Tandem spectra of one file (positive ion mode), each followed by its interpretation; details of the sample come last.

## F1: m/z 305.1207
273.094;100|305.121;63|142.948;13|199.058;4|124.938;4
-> Precursor loses CH4O to 273.094. Formula candidates: C17H21O3S+ 0.46; C11H22NaO8+ 0.12. Retention 1.0 min.

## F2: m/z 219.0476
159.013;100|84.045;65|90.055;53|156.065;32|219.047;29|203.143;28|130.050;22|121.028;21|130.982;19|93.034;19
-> By mass alone: 93.034 C6H5O+, 84.045 C4H6NO+. Often a marker: 84.045 (glutamate or glutamine fragment); isomers are possible. Retention 1.0 min.

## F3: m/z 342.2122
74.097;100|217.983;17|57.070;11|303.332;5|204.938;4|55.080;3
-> By mass alone: 74.097 C4H12N+, 57.070 C4H9+. Formula candidates: C14H32NO8+ 0.57. Retention 1.1 min.

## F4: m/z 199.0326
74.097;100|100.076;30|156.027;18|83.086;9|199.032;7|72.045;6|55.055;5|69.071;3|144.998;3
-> Precursor loses HNCO to 156.027. By mass alone: 72.045 C3H6NO+. Retention 1.1 min.

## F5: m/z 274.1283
274.128;100 <precursor>|228.123;14 <C11H18NO4+ (loss of CH2O2)>|87.044;13 <C4H7O2+>|238.108;10 <C12H16NO4+ (loss of 2 H2O)>|208.098;6 <C11H14NO3+ (loss of CH6O3)>|86.097;6 <C5H12N+>|86.060;6 <C4H8NO+>|259.105;5 <C11H17NO6+•>|220.097;5 <C12H14NO3+ (loss of 3 H2O)>|140.070;5 <C7H10NO2+>
-> Tentative composition C12H20NO6+. Estimated probability 0.83. Retention 1.3 min.
Chance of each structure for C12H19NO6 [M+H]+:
  Mycosporine-GABA, COC1=C(NCCCC(=O)O)CC(O)(CO)CC1=O 29%
  CCOC(=O)C1OC1C(=O)NC(C(=O)O)C(C)CC 6%
  something else 65%

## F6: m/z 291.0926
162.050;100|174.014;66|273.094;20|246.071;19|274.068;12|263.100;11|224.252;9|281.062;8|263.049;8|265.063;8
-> Precursor loses NH3 to 274.068, CH3NO to 246.071, C5H7NO3 to 162.050. Formula candidates: C11H20N2O3PS+ 0.11. Retention 1.3 min.

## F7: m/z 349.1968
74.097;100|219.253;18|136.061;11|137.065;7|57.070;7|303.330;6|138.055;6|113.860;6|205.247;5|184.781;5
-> By mass alone: 74.097 C4H12N+, 57.070 C4H9+. Formula candidates: C15H29N2O7+ 0.29. Retention 1.5 min.

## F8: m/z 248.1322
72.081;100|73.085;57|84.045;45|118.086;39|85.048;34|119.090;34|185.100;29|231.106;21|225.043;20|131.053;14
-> Composition C10H19N2O5+; not identified further. What was isolated is the M+1 isotope of that ion. Retention 1.5 min.

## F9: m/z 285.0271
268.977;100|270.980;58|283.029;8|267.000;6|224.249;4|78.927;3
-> Likely inorganic or metal-containing ion. Estimated probability 0.80. Retention 2.4 min.

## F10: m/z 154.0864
130.982;100|95.073;41|110.097;37 <C7H12N+ (loss of CO2)>|93.070;29 <C7H9+ (loss of CH3NO2)>|91.055;26 <C7H7+ (loss of CH5NO2)>|154.086;15 <precursor>|82.066;14 <C5H8N+ (loss of C3H4O2)>|116.967;13|95.049;7 <C6H7O+ (loss of C2H5NO)>|94.066;7 <C6H8N+ (loss of C2H4O2)>
-> Composition C8H12NO2+; not identified further. Estimated probability 1.00. Retention 5.5 min.

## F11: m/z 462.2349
245.165;100 <C15H21N2O+>|86.097;69 <C5H12N+>|132.081;53 <C9H10N+>|143.118;25 <C7H15N2O+>|177.102;9 <C10H13N2O+>|188.144;8 <C13H18N+>|120.081;8 <C8H10N+>|173.056;8 <C6H9N2O4+>|171.113;6 <C8H15N2O2+>|69.070;5 <C5H9+>
-> Tentative composition C22H32N5O6+. Estimated probability 0.66. Retention 5.7 min.

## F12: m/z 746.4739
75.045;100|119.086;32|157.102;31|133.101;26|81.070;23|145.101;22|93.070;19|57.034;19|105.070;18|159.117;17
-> By mass alone: 159.117 C12H15+, 157.102 C12H13+, 145.101 C11H13+, 133.101 C10H13+, 119.086 C9H11+, 105.070 C8H9+, 93.070 C7H9+, 81.070 C6H9+, 75.045 C3H7O2+, 57.034 C3H5O+. Formula candidates: C42H69NO8P+ 0.18. Retention 12.0 min.

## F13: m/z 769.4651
187.058;100 <C6H12NaO5+>|605.396;73|119.086;19 <C9H11+>|216.775;15|145.101;14 <C11H13+>|157.101;12 <C12H13+>|769.460;12 <precursor>|133.101;11 <C10H13+>|105.070;11 <C8H9+>|499.314;11
-> Ion C46H66NaO8+, likely [M+Na]+ of C46H66O8; structure open. Estimated probability 0.86. Retention 12.1 min.

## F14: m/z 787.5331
787.533;100 <precursor>|509.310;23 <C26H46NaO8+>|519.295;12|507.290;9|97.028;7 <C5H5O2+>|343.925;7|85.029;7 <C4H5O2+>|386.437;6|309.042;6|593.281;6
-> Tentative composition C44H76NaO10+. Estimated probability 0.72. Retention 12.1 min.

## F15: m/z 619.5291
95.086;100 <C7H11+>|81.070;99 <C6H9+>|69.070;69 <C5H9+>|67.055;68 <C5H7+>|109.101;58 <C8H13+>|83.086;54 <C6H11+>|97.102;45 <C7H13+>|121.101;36 <C9H13+>|55.055;35 <C4H7+>|93.070;29 <C7H9+>
-> Ion C39H71O5+, likely [M+H]+ of C39H70O5; structure open. Estimated probability 0.82. Retention 12.3 min.

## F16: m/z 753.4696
187.058;100 <C6H12NaO5+>|589.402;21 <C40H54NaO2+>|119.086;17 <C9H11+>|133.101;12 <C10H13+>|219.962;12|93.070;10 <C7H9+>|145.101;9 <C11H13+>|159.117;8 <C12H15+>|107.086;8 <C8H11+>|105.070;8 <C8H9+>
-> Tentative composition C46H66NaO7+. Estimated probability 0.72. Retention 12.5 min.
Chance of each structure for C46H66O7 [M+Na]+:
  Myxoxanthophyll, CC(C=CC=C(C)C=CC=C(C)C=CC(OC1OC(C)C(O)C(O)C1O)C(C)(C)O)=CC=CC=C(C)C=CC=C(C)C=CC1=C(C)CC(O)CC1(C)C 15%
  something else 85%

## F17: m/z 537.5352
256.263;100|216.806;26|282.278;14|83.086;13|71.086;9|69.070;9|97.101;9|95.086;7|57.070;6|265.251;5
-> Composition C34H69N2O2+; not identified further. Retention 12.6 min.

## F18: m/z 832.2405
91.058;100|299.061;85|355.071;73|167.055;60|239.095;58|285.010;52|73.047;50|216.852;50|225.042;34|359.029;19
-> Likely siloxane background ion. Estimated probability 0.95. Retention 12.7 min.

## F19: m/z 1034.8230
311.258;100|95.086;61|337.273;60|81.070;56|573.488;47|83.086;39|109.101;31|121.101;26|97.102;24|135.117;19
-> By mass alone: 135.117 C10H15+, 121.101 C9H13+, 109.101 C8H13+, 97.102 C7H13+, 95.086 C7H11+, 83.086 C6H11+, 81.070 C6H9+. Retention 12.7 min.

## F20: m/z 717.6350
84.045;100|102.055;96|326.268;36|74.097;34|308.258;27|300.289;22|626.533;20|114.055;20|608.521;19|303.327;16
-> By mass alone: 114.055 C5H8NO2+, 102.055 C4H8NO2+, 84.045 C4H6NO+, 74.097 C4H12N+. Often a marker: 84.045 (glutamate or glutamine fragment); isomers are possible. Retention 12.7 min.

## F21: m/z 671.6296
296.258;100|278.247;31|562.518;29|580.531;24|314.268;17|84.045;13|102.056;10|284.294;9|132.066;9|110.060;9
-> By mass alone: 132.066 C5H10NO3+, 110.060 C6H8NO+, 102.056 C4H8NO2+, 84.045 C4H6NO+. Retention 13.2 min.

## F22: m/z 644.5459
88.040;100 <C3H6NO2+>|84.045;37 <C4H6NO+>|308.258;36|102.055;31 <C4H8NO2+>|326.268;25|300.290;21 <C18H38NO2+>|608.525;18 <C37H70NO5+ (loss of 2 H2O)>|60.045;16 <C2H6NO+>|69.071;15 <C5H9+>|83.086;12 <C6H11+>
-> Ion C37H74NO7+, likely [M+H]+ of C37H73NO7; structure open. Estimated probability 0.70. Retention 13.3 min.

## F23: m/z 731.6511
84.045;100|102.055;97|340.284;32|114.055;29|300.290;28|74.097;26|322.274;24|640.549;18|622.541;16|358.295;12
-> By mass alone: 114.055 C5H8NO2+, 102.055 C4H8NO2+, 84.045 C4H6NO+, 74.097 C4H12N+. Often a marker: 84.045 (glutamate or glutamine fragment); isomers are possible. Retention 13.4 min.

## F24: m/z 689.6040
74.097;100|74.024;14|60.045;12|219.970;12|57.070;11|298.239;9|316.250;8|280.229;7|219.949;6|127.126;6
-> By mass alone: 74.097 C4H12N+, 74.024 C2H4NO2+, 57.070 C4H9+. Formula candidates: C39H81N2O7+ 0.29. Retention 13.4 min.

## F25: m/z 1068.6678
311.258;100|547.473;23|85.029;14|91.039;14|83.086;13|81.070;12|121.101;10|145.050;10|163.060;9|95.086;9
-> By mass alone: 121.101 C9H13+, 95.086 C7H11+, 91.039 C3H7O3+, 85.029 C4H5O2+, 83.086 C6H11+, 81.070 C6H9+. Retention 13.6 min.

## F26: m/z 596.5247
294.243;100 <C18H32NO2+>|128.071;28 <C6H10NO2+>|312.253;24|146.081;19 <C6H12NO3+>|84.045;18 <C4H6NO+>|217.018;18|234.221;10 <C16H28N+>|276.231;6|102.055;6 <C4H8NO2+>|95.086;6 <C7H11+>
-> Tentative composition C36H70NO5+. Estimated probability 0.78. Retention 13.6 min.

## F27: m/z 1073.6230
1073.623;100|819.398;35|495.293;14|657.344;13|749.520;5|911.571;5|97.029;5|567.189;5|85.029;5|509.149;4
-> Precursor loses C6H10O5 to 911.571, C12H20O10 to 749.520. By mass alone: 97.029 C5H5O2+, 85.029 C4H5O2+. Retention 13.7 min.

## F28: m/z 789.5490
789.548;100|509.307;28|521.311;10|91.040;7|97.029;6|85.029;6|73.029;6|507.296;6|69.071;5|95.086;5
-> By mass alone: 97.029 C5H5O2+, 95.086 C7H11+, 91.040 C3H7O3+, 85.029 C4H5O2+, 73.029 C3H5O2+, 69.071 C5H9+. Retention 13.9 min.

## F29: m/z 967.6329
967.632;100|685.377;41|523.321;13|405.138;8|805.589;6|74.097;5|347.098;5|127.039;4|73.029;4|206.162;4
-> By mass alone: 127.039 C6H7O3+, 74.097 C4H12N+, 73.029 C3H5O2+. Retention 14.1 min.

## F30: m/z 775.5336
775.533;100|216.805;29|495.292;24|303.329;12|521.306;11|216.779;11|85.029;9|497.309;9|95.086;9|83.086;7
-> By mass alone: 95.086 C7H11+, 85.029 C4H5O2+, 83.086 C6H11+. Retention 14.1 min.

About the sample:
Organism or sample type: Mastigocladus laminosus SAG 4.84
Mass spectrometer: Q Exactive HF
Preparation in this study: Supernatant SPE or methanol-water (4:1) cell pellet extraction; Kinetex C18 micro-flow column, positive ESI, data-dependent MS/MS on Q Exactive HF.
Run details: extract: methanol-water (4:1); material: cell pellet; method: C18 reverse phase, positive ESI, Q Exactive HF
Data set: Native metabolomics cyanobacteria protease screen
